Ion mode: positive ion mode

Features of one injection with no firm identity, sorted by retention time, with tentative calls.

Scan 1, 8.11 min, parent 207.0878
73.065 16
95.060 21 C5H7N2+
97.076 17 C5H9N2+
110.071 17 C5H8N3+ (loss of C4H3NO2)
111.092 20 C6H11N2+ (loss of C3N2O2)
112.087 19
115.964 20
122.072 29 C6H8N3+ (loss of C3H3NO2)
124.087 23 C6H10N3+ (loss of C3HNO2)
137.083 100 C6H9N4+ (loss of C3H2O2)
148.087 16 C8H10N3+ (loss of CHNO2)
161.082 29 C8H9N4+ (loss of CH2O2)
163.098 32 C8H11N4+ (loss of CO2)
165.077 23 C7H9N4O+ (loss of C2H2O)
165.114 21
166.109 15
179.093 42 C8H11N4O+ (loss of CO)
191.143 17
Ion formula probably C9H11N4O2+. Confidence 0.59.

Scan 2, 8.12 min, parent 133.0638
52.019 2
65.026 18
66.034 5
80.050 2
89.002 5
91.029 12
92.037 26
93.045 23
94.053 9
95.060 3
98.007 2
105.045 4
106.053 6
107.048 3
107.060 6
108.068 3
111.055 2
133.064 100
Mass differences fit HCN to 106.053. By mass alone: 105.045 C6H5N2+, 93.045 C5H5N2+, 91.029 C5H3N2+, 66.034 C4H4N+.

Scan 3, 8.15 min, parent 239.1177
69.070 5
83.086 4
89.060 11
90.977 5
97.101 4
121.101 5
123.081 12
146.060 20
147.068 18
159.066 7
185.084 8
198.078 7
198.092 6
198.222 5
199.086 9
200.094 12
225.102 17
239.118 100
Ion formula probably C15H15N2O+. This scan alone may not settle the call.

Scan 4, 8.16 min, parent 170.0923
56.050 17 C3H6N+
58.066 17 C3H8N+
59.061 70 C2H7N2+
70.066 22 C4H8N+
72.045 22 C3H6NO+ (loss of C4H6N2O)
72.081 21 C4H10N+ (loss of C3H2N2O2)
83.061 67 C4H7N2+ (loss of C3H5NO2)
84.045 18 C4H6NO+ (loss of C3H6N2O)
85.076 17 C4H9N2+ (loss of C3H3NO2)
89.071 42 C3H9N2O+ (loss of C4H3NO)
98.071 21 C4H8N3+ (loss of C3H4O2)
111.044 22 C6H7O2+ (loss of CH5N3)
111.092 65 C6H11N2+ (loss of CHNO2)
112.087 17 C5H10N3+ (loss of C2H2O2)
124.087 100 C6H10N3+ (loss of CH2O2)
125.071 26 C6H9N2O+ (loss of CH3NO)
131.048 17
152.118 20
Ion C7H12N3O2+, likely [M+H]+ of C7H11N3O2; structure open. Confidence 0.78.
Ranked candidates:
1-Methyl-L-histidine, Cn1cnc(CC(N)C(=O)O)c1 as [M+H]+, p=0.06
3-methylhistidine, C[n+]1c[nH]cc1CC(N)C(=O)O as [M+H]+, p=0.06
2-(1H-imidazol-5-ylmethylamino)propanoic acid, CC(NCc1cnc[nH]1)C(=O)O as [M+H]+, p=0.04
something else, p=0.84

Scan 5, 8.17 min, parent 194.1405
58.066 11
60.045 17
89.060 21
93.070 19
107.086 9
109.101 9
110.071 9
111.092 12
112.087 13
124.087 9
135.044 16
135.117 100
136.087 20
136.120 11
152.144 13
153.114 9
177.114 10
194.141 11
The ion is C9H16N5+. Another ion of the same compound would help confirm this.

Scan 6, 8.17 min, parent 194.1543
58.066 10 C3H8N+
60.045 16 C2H6NO+
89.060 22
93.070 19 C7H9+
107.086 10 C8H11+ (loss of C4H9NO)
109.101 7 C8H13+ (loss of C4H7NO)
111.092 12
112.087 10
124.087 14
135.044 23
135.117 100 C10H15+ (loss of C2H5NO)
136.087 15
136.121 10
152.118 7
152.143 16 C10H18N+ (loss of C2H2O)
153.114 7
177.114 7
194.155 70 C12H20NO+ (precursor)
Ion formula probably C12H20NO+. The call may need more than this one scan. Confidence 0.83.

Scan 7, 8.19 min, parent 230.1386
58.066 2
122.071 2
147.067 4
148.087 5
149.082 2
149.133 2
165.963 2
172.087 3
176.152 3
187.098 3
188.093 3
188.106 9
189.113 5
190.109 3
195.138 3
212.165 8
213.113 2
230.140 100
Ion formula probably C11H20NO4+.

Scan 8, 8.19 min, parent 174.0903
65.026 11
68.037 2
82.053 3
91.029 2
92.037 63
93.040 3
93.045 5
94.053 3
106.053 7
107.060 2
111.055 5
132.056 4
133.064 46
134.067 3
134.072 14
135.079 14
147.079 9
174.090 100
Mass differences fit HCN to 147.079. By mass alone: 134.072 C7H8N3+, 132.056 C7H6N3+.
